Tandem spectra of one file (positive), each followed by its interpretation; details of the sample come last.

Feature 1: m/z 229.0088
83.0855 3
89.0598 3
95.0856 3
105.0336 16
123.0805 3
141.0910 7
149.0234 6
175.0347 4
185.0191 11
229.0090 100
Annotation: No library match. Formula: undetermined. Neutral losses: CO2 to 185.0191. Retention time: 9.6 min.

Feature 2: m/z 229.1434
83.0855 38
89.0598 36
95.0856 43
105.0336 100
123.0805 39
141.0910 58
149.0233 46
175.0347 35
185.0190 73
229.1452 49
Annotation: C12H21O4+; most likely C12H20O4 as [M+H]+. No structure assigned. (p = 0.85). Retention time: 9.6 min.
Peak assignments: 83.0855: C6H11+; 89.0598: C4H9O2+; 95.0856: C7H11+; 105.0336: C7H5O+; 123.0805: C8H11O+; 141.0910: C8H13O2+; 229.1452: C12H21O4+ (precursor)

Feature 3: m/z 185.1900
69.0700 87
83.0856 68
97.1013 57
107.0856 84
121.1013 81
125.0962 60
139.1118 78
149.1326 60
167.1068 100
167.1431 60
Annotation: C12H25O+; most likely C12H24O as [M+H]+. No structure assigned. Some main peaks are unassigned, so the spectrum may be mixed. Retention time: 9.2 min.

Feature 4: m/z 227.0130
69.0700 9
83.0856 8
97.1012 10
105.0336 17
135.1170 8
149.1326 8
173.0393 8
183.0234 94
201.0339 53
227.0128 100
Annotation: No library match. Formula: undetermined. Neutral losses: CO2 to 183.0234. Retention time: 9.6 min.

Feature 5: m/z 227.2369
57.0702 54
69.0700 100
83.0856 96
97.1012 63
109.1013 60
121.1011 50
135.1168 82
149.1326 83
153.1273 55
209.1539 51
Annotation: C15H31O+; most likely C15H30O as [M+H]+. No structure assigned. Retention time: 9.3 min.

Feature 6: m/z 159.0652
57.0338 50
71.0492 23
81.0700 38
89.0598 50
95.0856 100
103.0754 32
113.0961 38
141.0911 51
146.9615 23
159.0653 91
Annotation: C7H11O4+; most likely C7H10O4 as [M+H]+. No structure assigned. (p = 0.84). Retention time: 9.3 min.
Peak assignments: 57.0338: C3H5O+; 71.0492: C4H7O+; 81.0700: C6H9+; 89.0598: C4H9O2+; 103.0754: C5H11O2+; 159.0653: C7H11O4+ (precursor)

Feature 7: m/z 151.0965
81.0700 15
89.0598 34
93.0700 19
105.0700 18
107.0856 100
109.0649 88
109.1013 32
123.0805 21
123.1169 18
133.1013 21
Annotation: C6H15O4+; most likely C6H14O4 as [M+H]+. No structure assigned. Some main peaks are unassigned, so the spectrum may be mixed. Retention time: 9.2 min.

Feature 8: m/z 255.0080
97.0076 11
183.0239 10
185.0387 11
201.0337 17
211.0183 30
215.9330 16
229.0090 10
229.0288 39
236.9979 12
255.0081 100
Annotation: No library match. Formula: undetermined. Neutral losses: H2O to 236.9979, CO2 to 211.0183. Retention time: 9.7 min.

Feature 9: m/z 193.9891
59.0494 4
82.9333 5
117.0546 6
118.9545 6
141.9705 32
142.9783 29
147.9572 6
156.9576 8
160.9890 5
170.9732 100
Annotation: Reads as inorganic or metal-containing ion. (p = 0.80). Retention time: 9.3 min.

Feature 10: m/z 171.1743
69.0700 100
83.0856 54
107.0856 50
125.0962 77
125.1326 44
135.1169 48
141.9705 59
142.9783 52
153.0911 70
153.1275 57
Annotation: C11H23O+; most likely C11H22O as [M+H]+. No structure assigned. Some main peaks are unassigned, so the spectrum may be mixed. Retention time: 9.3 min.

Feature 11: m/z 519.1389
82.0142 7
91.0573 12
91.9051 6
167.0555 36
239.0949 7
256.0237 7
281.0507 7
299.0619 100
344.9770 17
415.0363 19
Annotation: Reads as siloxane background ion. (p = 0.95). Retention time: 9.4 min.

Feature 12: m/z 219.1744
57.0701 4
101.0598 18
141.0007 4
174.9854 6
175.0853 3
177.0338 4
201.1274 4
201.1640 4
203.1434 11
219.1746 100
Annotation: Tentative composition C15H23O+. Retention time: 9.2 min.

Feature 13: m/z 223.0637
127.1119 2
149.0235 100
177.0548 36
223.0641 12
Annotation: Reads as calcium adduct ion (CaC10H15O3+). (p = 0.57). Retention time: 9.3 min.

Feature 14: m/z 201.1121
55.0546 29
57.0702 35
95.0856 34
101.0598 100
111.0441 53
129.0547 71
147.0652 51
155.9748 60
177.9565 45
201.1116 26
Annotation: Possibly a dimer of the ion at 101.0598. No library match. Formula: undetermined. Neutral losses: C6H10O4 to 55.0546. By mass alone: 147.0652 C6H11O4+, 129.0547 C6H9O3+, 111.0441 C6H7O2+, 101.0598 C5H9O2+, 95.0856 C7H11+, 57.0702 C4H9+, 55.0546 C4H7+. Retention time: 9.6 min.

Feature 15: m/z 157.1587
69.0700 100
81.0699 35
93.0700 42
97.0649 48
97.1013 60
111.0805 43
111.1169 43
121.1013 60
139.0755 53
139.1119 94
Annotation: C10H21O+; most likely C10H20O as [M+H]+. No structure assigned. Retention time: 9.2 min.

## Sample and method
Run type: blank
Method: laboratory 24
Title: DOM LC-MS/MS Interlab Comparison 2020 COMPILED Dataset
